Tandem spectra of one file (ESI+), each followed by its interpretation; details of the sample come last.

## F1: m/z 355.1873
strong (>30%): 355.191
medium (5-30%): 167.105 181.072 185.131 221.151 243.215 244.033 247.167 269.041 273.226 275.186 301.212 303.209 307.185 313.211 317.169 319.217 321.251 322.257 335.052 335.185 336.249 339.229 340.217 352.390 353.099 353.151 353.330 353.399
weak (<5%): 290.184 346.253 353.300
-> Ion formula C20H28NaO4+; adduct and structure open. Another ion of the same compound would help confirm this. tR 266 s.

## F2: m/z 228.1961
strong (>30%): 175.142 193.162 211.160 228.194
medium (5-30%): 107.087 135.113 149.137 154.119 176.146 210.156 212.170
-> Tentative composition C13H26NO2+. tR 267 s.

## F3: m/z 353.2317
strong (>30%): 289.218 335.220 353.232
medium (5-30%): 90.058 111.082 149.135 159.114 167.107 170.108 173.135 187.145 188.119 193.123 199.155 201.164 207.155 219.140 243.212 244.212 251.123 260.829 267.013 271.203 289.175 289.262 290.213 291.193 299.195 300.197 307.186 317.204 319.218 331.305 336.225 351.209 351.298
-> Neutral losses: H2O to 335.220, CH2O2 + H2O to 289.218. Ion C20H33O5+, likely [M+H]+ of C20H32O5; structure open. Confidence 0.72. tR 268 s.

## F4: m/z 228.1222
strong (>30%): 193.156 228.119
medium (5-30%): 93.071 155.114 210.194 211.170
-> Ion formula C9H19NNaO4+; adduct and structure open. Another ion of the same compound would help confirm this. tR 270 s.

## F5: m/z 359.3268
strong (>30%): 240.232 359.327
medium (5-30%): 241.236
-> [M]+ of C20H43N2O3; probably CCCCCCCCCCCC(=O)NCCC[N+](C)(C)CC(O)CO or a near isomer. Class: Fatty Acyls. Confidence 0.74. tR 270 s.
Candidates for C20H43N2O3 [M]+, with the chance of each: CCCCCCCCCCCC(=O)NCCC[N+](C)(C)CC(O)CO (74%); not listed (26%)

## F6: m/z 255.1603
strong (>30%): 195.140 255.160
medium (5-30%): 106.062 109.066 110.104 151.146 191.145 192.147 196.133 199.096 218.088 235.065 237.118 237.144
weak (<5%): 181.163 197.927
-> Neutral losses: C4H8 to 199.096, C2H4O2 to 195.140, CH2O2 + H2O to 191.145. Ion C14H23O4+, likely [M+H]+ of C14H22O4; structure open. A better scan would help confirm this. Confidence 0.73. tR 272 s.

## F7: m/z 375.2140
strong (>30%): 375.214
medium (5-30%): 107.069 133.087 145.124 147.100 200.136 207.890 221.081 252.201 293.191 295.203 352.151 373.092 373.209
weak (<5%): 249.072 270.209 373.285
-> Ion formula C20H32NaO5+; adduct and structure open. Another ion of the same compound would help confirm this. tR 272 s.

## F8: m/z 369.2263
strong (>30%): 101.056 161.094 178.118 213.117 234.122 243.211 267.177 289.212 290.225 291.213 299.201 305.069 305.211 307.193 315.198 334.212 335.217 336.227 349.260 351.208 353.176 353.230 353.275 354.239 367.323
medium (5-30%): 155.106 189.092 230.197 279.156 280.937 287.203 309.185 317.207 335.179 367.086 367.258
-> Neutral losses: 3 H2O to 315.198, CH2O2 + H2O to 305.211. Ranked ion formulas (unconfirmed): C20H33O6+ (score 0.40, explains 64%). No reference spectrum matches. tR 273 s.

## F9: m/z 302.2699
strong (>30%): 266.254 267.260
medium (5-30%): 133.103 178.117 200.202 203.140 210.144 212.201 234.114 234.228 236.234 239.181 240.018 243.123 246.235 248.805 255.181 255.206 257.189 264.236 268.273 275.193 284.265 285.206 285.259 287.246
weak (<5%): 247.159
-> Tentative composition C17H36NO3+. A better scan would help confirm this. Some main peaks are unassigned, so the spectrum may be mixed. tR 275 s.

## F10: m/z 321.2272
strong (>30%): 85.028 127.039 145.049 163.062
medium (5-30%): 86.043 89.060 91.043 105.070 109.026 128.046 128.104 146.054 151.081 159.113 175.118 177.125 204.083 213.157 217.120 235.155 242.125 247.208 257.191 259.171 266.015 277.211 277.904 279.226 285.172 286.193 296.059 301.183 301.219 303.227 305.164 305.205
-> Tentative composition C16H33O6+. Class: Fatty Acyls. Confidence 0.69. tR 275 s.

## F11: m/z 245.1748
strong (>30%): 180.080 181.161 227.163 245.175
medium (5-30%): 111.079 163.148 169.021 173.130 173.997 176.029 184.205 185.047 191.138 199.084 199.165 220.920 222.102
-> Neutral losses: H2O to 227.163. Ion C13H25O4+, likely [M+H]+ of C13H24O4; structure open. Some main peaks are unassigned, so the spectrum may be mixed. tR 277 s.

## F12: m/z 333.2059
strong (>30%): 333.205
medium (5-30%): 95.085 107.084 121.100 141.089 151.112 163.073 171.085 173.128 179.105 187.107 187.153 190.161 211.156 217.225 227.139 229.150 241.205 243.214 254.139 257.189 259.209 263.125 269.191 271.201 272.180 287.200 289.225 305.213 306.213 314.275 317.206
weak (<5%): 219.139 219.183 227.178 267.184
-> Neutral losses: CO to 305.213, CH2O2 to 287.200, CH2O2 + H2O to 269.191. Ion formula C20H29O4+; adduct and structure open. tR 278 s.

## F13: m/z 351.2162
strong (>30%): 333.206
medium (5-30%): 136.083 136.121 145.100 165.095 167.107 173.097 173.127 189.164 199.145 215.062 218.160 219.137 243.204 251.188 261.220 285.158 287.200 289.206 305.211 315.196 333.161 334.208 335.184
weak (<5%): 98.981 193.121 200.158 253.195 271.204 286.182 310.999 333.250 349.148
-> Neutral losses: H2O to 333.206, 2 H2O to 315.196, CH2O2 to 305.211, CH2O2 + H2O to 287.200. Ion C20H31O5+, likely [M+H]+ of C20H30O5; structure open. Confidence 0.74. tR 279 s.

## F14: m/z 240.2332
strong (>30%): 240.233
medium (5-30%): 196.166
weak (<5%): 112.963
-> Ion formula C15H30NO+; adduct and structure open. May be an in-source fragment. tR 281 s.

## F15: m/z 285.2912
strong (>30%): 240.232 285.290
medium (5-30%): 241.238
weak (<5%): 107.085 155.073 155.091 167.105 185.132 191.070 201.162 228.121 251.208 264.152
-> Neutral losses: C2H7N to 240.232. Ion C17H37N2O+, likely [M+H]+ of C17H36N2O; structure open. A better scan would help confirm this. Confidence 0.80. tR 282 s.
Candidates for C17H36N2O [M+H]+, with the chance of each: N-[3-(Dimethylamino)propyl]dodecanamide, CCCCCCCCCCCC(=O)NCCCN(C)C (14%); not listed (86%)

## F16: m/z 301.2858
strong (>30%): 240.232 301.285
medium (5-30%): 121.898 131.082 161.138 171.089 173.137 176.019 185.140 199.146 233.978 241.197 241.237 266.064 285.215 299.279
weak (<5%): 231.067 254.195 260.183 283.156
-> Peaks explained: 240.232 C15H30NO+, 131.082 C5H11N2O2+. Tentative composition C17H37N2O2+. Confidence 0.58. tR 284 s.
Candidates for C17H36N2O2 [M+H]+, with the chance of each: lauramidopropyl dimethylamine oxide, CCCCCCCCCCCC(=O)NCCC[N+](C)(C)[O-] (44%); not listed (56%)

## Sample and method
Organism: Homo sapiens
Instrument: maXis
Preparation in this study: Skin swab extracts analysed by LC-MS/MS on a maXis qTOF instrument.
Material: skin swab extract
Dataset: skin swabs
Keywords: skin swabs, lesions
Repository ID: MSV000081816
